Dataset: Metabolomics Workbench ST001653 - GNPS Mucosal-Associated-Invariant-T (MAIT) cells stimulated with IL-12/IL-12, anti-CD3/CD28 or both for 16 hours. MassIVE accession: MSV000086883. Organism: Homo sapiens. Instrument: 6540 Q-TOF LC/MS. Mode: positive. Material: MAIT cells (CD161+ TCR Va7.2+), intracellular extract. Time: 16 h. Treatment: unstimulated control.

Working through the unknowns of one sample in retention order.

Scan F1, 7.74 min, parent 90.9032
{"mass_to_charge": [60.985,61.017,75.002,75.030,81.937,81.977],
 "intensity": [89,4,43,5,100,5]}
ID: Reads as inorganic or metal-containing ion. Estimated probability 0.65.

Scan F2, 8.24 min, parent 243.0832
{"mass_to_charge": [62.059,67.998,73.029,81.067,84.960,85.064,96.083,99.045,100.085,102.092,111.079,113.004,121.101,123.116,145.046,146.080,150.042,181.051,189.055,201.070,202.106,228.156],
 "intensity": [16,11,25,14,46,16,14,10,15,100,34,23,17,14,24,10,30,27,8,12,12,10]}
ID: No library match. No confident formula. Low-mass fragments fit 99.045 C5H7O2+, 73.029 C3H5O2+, 62.059 C2H8NO+.

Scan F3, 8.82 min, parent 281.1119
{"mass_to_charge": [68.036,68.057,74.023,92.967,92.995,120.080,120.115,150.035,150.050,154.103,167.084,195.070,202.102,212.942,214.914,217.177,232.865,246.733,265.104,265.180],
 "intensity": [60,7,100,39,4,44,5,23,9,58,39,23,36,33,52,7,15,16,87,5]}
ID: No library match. No confident formula. Low-mass fragments fit 120.080 C8H10N+, 74.023 C2H4NO2+.

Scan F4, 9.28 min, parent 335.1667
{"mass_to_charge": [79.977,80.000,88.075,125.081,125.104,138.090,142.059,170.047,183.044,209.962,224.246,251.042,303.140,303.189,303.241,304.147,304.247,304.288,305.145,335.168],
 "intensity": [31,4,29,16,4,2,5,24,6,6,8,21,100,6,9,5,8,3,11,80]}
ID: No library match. No confident formula. Precursor loses CH4O to 303.140. Low-mass fragments fit 88.075 C4H10NO+.

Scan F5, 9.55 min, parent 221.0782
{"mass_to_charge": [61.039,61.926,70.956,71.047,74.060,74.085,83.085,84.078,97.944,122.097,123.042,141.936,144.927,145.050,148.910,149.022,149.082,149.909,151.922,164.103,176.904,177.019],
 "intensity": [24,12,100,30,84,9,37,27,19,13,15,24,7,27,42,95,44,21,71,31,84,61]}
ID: Tentative composition C10H14NaO4+. Much of the strong signal is not assigned to this ion.

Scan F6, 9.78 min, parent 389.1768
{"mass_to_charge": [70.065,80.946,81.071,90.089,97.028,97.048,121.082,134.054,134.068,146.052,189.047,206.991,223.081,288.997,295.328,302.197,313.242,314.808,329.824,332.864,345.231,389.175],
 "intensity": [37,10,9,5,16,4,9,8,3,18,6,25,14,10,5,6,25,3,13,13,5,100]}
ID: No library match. No confident formula. Low-mass fragments fit 81.071 C6H9+, 70.065 C4H8N+.

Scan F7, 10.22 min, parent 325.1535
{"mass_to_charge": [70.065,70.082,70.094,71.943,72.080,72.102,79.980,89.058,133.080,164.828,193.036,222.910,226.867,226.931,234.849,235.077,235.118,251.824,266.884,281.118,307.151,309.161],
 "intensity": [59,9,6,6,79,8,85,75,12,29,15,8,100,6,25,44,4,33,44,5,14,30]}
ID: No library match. No confident formula. Low-mass fragments fit 72.080 C4H10N+, 70.065 C4H8N+.

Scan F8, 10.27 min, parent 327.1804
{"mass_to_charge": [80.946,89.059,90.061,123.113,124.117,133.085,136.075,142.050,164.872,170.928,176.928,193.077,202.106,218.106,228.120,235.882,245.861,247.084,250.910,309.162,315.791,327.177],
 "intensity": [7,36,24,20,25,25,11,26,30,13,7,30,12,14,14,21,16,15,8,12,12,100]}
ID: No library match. No confident formula. Low-mass fragments fit 89.059 C4H9O2+.

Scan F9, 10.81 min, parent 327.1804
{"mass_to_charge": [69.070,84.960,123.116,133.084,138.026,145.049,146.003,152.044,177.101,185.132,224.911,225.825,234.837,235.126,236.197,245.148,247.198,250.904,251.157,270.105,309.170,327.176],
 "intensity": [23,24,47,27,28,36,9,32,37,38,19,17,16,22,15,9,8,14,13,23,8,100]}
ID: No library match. No confident formula. Precursor loses H2O to 309.170. Low-mass fragments fit 152.044 C6H6N3O2+, 69.070 C5H9+.

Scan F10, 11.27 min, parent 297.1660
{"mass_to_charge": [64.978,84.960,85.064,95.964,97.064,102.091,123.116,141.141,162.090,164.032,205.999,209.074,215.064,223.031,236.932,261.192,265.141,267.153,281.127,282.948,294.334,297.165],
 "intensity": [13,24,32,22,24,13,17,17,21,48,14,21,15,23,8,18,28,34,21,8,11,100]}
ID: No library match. No confident formula. Precursor loses CH4O to 265.141. Low-mass fragments fit 123.116 C9H15+, 102.091 C5H12NO+.

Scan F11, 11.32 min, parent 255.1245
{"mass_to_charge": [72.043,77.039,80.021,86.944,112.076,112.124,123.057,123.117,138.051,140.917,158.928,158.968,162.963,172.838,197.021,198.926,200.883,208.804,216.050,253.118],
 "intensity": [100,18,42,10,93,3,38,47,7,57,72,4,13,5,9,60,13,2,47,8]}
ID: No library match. No confident formula. Low-mass fragments fit 123.117 C9H15+, 77.039 C6H5+.

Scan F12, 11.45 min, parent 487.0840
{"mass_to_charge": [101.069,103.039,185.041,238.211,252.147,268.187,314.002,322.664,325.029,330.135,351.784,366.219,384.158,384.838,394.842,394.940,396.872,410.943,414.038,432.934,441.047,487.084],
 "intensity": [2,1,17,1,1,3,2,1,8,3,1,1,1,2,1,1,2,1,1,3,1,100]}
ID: Tentatively Hyperoside, O=c1c(OC2OC(CO)C(O)C(O)C2O)c(-c2ccc(O)c(O)c2)oc2cc(O)cc(O)c12 or a related isomer (C21H20O12, [M+Na]+).

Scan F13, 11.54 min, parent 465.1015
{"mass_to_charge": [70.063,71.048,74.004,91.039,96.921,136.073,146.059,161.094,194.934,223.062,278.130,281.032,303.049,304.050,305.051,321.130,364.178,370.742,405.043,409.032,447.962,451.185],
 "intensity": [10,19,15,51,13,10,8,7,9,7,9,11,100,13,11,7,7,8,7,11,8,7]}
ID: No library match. No confident formula. Precursor loses C6H10O5 to 303.049. Low-mass fragments fit 91.039 C3H7O3+.

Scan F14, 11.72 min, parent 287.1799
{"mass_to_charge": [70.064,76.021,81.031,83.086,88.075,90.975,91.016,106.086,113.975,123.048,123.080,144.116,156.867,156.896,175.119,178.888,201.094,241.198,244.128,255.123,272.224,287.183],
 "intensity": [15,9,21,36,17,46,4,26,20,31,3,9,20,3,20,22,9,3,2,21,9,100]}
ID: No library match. No confident formula. Low-mass fragments fit 123.080 C8H11O+, 106.086 C4H12NO2+, 83.086 C6H11+, 70.064 C4H8N+.

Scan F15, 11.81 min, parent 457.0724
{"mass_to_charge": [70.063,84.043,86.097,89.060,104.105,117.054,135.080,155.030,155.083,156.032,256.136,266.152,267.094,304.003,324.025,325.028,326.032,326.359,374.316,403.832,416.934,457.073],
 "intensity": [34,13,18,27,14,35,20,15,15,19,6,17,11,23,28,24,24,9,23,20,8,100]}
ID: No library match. No confident formula. Low-mass fragments fit 117.054 C5H9O3+, 89.060 C4H9O2+, 86.097 C5H12N+, 84.043 C4H6NO+.

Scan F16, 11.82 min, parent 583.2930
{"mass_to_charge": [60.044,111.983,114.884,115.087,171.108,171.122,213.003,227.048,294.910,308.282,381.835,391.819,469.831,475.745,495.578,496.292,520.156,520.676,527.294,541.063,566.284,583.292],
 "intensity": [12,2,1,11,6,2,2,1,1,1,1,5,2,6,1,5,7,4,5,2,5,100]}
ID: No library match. No confident formula. Low-mass fragments fit 115.087 C5H11N2O+, 60.044 C2H6NO+.

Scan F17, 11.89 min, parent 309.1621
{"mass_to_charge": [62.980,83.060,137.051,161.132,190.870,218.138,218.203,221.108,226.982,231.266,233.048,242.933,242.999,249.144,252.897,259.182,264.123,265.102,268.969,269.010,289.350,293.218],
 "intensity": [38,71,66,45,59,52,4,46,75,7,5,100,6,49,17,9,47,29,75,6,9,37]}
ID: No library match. No confident formula. Low-mass fragments fit 161.132 C12H17+, 83.060 C4H7N2+.

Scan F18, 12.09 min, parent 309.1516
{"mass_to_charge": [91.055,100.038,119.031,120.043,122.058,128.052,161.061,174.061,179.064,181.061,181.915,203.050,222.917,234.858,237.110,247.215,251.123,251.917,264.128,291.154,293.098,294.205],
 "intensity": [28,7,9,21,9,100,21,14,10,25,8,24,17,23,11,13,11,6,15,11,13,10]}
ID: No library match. No confident formula. Low-mass fragments fit 100.038 C4H6NO2+, 91.055 C7H7+.

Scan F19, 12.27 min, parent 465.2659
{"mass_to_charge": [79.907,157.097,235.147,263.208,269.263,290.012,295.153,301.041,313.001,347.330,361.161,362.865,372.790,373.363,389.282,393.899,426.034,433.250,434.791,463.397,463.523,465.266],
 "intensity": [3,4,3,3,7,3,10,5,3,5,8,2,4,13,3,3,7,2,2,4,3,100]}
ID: Tentative composition C20H42NaO10+. This ion alone may not settle the call.

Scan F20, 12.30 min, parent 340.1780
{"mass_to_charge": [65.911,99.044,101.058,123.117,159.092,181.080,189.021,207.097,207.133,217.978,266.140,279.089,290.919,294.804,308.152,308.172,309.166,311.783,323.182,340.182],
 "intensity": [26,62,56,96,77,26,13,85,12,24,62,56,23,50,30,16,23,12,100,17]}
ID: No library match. No confident formula. Precursor loses CH4O to 308.152. Low-mass fragments fit 123.117 C9H15+, 99.044 C5H7O2+.

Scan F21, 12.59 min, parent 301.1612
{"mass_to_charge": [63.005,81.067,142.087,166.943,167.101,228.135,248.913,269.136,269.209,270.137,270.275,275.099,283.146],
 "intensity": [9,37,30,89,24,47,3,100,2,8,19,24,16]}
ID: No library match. No confident formula. Precursor loses CH4O to 269.136.

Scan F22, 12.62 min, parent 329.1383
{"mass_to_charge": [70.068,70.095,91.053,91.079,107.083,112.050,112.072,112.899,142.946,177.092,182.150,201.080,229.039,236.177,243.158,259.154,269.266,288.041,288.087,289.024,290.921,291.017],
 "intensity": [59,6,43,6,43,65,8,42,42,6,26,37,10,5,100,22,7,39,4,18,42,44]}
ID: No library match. No confident formula. Low-mass fragments fit 112.050 C4H6N3O+, 91.053 C7H7+.
